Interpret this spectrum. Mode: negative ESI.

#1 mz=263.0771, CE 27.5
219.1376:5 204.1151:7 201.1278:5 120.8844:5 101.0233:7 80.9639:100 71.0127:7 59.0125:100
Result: Best ion formula, uncertain: C10H15O8-.

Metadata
Species named by the depositors: Artocarpus heterophyllus
Instrument: Q Exactive
Title: Reference metabolome of Artocarpus heterophyllus, several tissues, redundant spectra removed
